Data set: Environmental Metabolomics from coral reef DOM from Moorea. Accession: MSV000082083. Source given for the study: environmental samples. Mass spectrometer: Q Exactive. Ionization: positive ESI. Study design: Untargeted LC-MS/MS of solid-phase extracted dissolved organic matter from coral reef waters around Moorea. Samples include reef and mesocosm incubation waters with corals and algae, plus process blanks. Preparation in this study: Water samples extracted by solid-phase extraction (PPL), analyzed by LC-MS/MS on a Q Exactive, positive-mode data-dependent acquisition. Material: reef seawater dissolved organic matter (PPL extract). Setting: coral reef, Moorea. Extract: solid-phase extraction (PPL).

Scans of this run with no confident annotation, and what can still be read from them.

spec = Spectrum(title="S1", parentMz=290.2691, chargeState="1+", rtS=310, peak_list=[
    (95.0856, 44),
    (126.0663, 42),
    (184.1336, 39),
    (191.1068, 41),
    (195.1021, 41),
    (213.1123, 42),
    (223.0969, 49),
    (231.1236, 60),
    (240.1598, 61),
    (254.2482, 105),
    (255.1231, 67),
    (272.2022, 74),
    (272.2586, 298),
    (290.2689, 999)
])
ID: Formula: undetermined. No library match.

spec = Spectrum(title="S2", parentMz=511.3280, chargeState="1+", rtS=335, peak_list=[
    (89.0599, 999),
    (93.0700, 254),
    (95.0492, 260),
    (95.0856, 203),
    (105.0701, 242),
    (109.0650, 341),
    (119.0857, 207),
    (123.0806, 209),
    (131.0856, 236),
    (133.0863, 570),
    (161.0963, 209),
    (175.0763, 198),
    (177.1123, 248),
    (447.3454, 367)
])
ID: Fragments with one fitting formula: 133.0863 C6H13O3+, 131.0856 C10H11+, 123.0806 C8H11O+, 119.0857 C9H11+, 109.0650 C7H9O+, 105.0701 C8H9+, 95.0856 C7H11+, 95.0492 C6H7O+, 93.0700 C7H9+, 89.0599 C4H9O2+. Commonly read as 133.0863 (polyethylene glycol unit), 89.0599 (polyethylene glycol unit), though other structures fit. Formula: undetermined. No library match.

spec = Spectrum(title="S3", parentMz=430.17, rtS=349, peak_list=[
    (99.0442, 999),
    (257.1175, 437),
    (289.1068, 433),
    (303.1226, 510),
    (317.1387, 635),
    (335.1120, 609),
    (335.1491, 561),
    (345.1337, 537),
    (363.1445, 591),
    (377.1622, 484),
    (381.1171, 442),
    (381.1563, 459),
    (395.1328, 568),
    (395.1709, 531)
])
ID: Fragments with one fitting formula: 99.0442 C5H7O2+. Formula: undetermined. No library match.

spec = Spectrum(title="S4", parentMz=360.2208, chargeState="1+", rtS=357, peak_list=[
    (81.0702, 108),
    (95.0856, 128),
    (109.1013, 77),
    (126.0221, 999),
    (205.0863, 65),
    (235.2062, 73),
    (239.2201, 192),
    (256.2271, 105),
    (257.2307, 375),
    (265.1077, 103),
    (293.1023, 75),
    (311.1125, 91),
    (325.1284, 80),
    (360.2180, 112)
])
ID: Fragments with one fitting formula: 109.1013 C8H13+, 95.0856 C7H11+, 81.0702 C6H9+. Formula: undetermined. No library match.

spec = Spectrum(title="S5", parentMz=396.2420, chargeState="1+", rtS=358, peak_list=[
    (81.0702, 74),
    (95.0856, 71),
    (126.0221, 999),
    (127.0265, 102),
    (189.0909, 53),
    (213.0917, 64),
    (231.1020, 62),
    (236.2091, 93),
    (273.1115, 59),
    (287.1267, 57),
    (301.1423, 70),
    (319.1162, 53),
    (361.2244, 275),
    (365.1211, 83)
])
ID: Fragments with one fitting formula: 95.0856 C7H11+, 81.0702 C6H9+. Formula: undetermined. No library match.

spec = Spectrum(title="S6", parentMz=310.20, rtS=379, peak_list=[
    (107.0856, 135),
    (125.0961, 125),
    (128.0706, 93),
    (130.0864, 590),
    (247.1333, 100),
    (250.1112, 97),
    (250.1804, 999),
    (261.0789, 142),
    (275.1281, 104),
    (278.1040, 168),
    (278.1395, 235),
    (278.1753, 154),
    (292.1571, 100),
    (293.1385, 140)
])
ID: Fragments with one fitting formula: 130.0864 C6H12NO2+, 128.0706 C6H10NO2+, 125.0961 C8H13O+, 107.0856 C8H11+. Formula: undetermined. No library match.

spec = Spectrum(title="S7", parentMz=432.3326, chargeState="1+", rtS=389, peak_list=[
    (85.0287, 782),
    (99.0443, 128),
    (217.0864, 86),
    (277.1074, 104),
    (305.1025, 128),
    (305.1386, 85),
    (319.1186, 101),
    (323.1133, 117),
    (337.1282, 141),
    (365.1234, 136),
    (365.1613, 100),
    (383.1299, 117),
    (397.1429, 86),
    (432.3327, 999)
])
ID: Fragments with one fitting formula: 99.0443 C5H7O2+, 85.0287 C4H5O2+. Formula: undetermined. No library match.

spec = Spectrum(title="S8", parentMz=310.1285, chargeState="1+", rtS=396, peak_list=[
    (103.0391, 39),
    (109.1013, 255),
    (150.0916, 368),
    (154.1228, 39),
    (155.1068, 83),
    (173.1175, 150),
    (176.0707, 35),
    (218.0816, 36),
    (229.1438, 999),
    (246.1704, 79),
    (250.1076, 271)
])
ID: Fragments with one fitting formula: 173.1175 C9H17O3+, 155.1068 C9H15O2+, 150.0916 C9H12NO+, 109.1013 C8H13+. Formula: undetermined. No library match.

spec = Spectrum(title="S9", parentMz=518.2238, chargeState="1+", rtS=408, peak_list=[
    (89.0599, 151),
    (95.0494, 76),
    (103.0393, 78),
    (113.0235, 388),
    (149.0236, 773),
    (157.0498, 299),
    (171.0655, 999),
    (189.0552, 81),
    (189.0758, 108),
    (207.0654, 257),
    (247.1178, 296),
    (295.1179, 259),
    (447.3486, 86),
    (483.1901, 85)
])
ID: Fragments with one fitting formula: 171.0655 C8H11O4+, 157.0498 C7H9O4+, 113.0235 C5H5O3+, 103.0393 C4H7O3+, 95.0494 C6H7O+, 89.0599 C4H9O2+. Commonly read as 89.0599 (polyethylene glycol unit), though other structures fit. Formula: undetermined. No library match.

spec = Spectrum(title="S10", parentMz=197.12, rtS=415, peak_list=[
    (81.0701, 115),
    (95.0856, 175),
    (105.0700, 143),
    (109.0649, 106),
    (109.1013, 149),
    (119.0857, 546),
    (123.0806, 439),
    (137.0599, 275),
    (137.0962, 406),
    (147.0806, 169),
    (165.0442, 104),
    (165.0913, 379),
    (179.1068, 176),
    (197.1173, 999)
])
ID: Formula: undetermined. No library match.

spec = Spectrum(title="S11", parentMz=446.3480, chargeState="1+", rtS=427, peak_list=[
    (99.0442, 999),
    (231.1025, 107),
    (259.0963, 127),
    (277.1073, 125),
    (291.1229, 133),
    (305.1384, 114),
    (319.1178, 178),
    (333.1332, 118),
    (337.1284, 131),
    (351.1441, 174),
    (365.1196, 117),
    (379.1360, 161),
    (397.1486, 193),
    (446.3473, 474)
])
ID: Fragments with one fitting formula: 99.0442 C5H7O2+. Formula: undetermined. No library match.

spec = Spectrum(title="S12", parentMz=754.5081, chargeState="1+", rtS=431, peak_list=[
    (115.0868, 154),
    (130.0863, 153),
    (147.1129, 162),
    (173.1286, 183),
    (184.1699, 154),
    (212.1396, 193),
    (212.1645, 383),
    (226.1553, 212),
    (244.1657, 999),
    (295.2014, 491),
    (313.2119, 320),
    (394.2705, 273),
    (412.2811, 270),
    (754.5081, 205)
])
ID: Fragments with one fitting formula: 173.1286 C8H17N2O2+, 147.1129 C6H15N2O2+, 130.0863 C6H12NO2+, 115.0868 C5H11N2O+. Formula: undetermined. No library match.

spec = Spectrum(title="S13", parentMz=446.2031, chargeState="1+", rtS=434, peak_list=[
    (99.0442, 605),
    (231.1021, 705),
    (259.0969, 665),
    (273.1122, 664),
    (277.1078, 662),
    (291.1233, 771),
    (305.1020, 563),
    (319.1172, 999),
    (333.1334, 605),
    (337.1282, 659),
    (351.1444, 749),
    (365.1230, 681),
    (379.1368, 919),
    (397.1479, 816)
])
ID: Likely metal adduct ion.

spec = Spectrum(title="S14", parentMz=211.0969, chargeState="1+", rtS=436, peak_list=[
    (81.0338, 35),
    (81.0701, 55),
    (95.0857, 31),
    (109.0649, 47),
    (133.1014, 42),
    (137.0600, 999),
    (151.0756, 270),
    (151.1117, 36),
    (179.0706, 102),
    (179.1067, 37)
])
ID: Fragments with one fitting formula: 151.0756 C9H11O2+, 137.0600 C8H9O2+, 81.0701 C6H9+. Formula: undetermined. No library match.

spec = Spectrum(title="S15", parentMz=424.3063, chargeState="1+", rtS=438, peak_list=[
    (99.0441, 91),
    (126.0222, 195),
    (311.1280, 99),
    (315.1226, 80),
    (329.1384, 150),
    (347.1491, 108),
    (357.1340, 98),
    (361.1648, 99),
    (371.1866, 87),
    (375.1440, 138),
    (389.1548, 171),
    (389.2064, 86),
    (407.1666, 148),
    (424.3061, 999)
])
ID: Fragments with one fitting formula: 99.0441 C5H7O2+. Formula: undetermined. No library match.

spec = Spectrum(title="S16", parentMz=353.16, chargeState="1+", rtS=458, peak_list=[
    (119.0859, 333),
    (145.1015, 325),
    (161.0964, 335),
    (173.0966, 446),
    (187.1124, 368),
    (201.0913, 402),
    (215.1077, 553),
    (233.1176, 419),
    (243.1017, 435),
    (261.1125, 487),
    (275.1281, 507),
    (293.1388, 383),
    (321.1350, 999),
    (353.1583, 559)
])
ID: Fragments with one fitting formula: 145.1015 C11H13+, 119.0859 C9H11+. Formula: undetermined. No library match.

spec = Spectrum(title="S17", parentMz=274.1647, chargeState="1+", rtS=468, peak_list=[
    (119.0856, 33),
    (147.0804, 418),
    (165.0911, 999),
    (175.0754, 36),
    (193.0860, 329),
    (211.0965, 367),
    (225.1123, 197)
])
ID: Formula: undetermined. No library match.

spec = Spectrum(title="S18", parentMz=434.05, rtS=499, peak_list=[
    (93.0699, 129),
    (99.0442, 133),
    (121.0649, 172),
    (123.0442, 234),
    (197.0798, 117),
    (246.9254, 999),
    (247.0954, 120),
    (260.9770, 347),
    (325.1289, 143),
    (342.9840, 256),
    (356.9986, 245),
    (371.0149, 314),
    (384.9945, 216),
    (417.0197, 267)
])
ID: Fragments with one fitting formula: 123.0442 C7H7O2+, 121.0649 C8H9O+, 99.0442 C5H7O2+, 93.0699 C7H9+. Formula: undetermined. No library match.

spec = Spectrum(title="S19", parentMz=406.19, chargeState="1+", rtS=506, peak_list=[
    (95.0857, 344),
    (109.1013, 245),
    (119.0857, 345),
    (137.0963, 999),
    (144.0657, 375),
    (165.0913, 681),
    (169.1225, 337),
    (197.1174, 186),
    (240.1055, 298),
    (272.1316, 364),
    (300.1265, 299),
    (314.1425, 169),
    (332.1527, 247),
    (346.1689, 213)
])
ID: Fragments with one fitting formula: 169.1225 C10H17O2+, 165.0913 C10H13O2+, 144.0657 C6H10NO3+, 137.0963 C9H13O+, 119.0857 C9H11+, 109.1013 C8H13+, 95.0857 C7H11+. Formula: undetermined. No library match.

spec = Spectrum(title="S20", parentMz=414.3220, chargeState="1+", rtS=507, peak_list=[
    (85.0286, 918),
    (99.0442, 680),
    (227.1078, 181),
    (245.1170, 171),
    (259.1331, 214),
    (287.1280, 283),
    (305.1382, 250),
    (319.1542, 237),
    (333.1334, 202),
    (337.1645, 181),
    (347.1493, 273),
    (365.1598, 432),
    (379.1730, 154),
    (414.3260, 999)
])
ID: Fragments with one fitting formula: 99.0442 C5H7O2+, 85.0286 C4H5O2+. Formula: undetermined. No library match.

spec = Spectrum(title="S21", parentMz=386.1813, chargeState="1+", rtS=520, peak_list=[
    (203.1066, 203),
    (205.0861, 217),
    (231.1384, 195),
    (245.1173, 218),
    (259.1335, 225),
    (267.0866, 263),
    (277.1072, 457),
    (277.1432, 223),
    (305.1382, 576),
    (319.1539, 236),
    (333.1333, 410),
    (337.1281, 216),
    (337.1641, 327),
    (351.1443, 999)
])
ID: Formula: undetermined. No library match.

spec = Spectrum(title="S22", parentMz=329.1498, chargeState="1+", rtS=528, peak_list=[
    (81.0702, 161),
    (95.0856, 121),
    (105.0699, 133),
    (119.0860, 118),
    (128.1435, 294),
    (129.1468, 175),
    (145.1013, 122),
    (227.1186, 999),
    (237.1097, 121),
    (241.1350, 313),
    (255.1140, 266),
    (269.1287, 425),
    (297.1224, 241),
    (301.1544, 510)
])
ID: Fragments with one fitting formula: 145.1013 C11H13+, 128.1435 C8H18N+, 119.0860 C9H11+, 105.0699 C8H9+, 95.0856 C7H11+, 81.0702 C6H9+. Formula: undetermined. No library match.

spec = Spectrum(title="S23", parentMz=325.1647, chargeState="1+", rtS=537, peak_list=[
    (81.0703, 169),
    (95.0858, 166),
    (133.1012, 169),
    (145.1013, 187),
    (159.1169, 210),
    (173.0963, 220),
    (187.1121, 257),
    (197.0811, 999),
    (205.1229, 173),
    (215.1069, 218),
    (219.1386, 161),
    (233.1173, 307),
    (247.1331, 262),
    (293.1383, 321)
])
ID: Fragments with one fitting formula: 159.1169 C12H15+, 145.1013 C11H13+, 133.1012 C10H13+, 95.0858 C7H11+, 81.0703 C6H9+. Formula: undetermined. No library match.

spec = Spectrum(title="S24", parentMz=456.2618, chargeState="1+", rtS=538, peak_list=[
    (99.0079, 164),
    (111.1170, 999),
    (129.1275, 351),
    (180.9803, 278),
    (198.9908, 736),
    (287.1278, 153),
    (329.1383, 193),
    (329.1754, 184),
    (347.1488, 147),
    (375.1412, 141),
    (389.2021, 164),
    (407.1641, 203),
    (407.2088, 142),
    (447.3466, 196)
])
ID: Fragments with one fitting formula: 129.1275 C8H17O+, 111.1170 C8H15+, 99.0079 C4H3O3+. Formula: undetermined. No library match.

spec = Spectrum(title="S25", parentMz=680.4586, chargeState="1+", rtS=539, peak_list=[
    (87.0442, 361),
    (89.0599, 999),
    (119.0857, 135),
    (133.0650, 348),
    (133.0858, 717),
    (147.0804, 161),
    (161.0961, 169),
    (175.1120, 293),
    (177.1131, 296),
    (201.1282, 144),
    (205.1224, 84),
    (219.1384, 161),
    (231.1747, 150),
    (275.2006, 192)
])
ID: Fragments with one fitting formula: 133.0858 C6H13O3+, 119.0857 C9H11+, 89.0599 C4H9O2+, 87.0442 C4H7O2+. Commonly read as 133.0858 (polyethylene glycol unit), 89.0599 (polyethylene glycol unit), though other structures fit. Formula: undetermined. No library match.

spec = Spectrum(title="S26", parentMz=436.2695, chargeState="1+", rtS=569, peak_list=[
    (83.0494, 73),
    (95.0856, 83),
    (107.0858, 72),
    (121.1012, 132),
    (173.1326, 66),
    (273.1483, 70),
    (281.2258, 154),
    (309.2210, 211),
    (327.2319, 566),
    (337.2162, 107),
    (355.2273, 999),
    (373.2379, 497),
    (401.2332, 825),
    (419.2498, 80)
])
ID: Fragments with one fitting formula: 173.1326 C13H17+, 121.1012 C9H13+, 107.0858 C8H11+, 95.0856 C7H11+, 83.0494 C5H7O+. Formula: undetermined. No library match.

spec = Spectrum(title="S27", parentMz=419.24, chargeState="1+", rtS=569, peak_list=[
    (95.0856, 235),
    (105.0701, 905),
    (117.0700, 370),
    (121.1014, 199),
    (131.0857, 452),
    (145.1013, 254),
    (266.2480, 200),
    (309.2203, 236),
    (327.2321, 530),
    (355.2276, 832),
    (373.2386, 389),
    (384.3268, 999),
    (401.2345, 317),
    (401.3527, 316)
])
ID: Fragments with one fitting formula: 145.1013 C11H13+, 131.0857 C10H11+, 121.1014 C9H13+, 117.0700 C9H9+, 105.0701 C8H9+, 95.0856 C7H11+. Formula: undetermined. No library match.

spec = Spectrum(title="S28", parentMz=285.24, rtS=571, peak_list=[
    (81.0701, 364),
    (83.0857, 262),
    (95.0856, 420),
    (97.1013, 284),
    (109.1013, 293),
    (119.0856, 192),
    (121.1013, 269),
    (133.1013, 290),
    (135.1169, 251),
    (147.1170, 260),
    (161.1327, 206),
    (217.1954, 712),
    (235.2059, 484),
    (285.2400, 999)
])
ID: Fragments with one fitting formula: 83.0857 C6H11+, 81.0701 C6H9+. Formula: undetermined. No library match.

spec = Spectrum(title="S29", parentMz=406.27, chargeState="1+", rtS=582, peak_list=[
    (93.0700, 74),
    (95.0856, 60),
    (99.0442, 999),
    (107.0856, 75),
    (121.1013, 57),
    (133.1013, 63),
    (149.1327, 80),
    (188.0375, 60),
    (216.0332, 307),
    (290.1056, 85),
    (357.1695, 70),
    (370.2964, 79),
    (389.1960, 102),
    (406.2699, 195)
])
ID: Fragments with one fitting formula: 149.1327 C11H17+, 133.1013 C10H13+, 121.1013 C9H13+, 107.0856 C8H11+, 99.0442 C5H7O2+, 95.0856 C7H11+, 93.0700 C7H9+. Formula: undetermined. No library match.
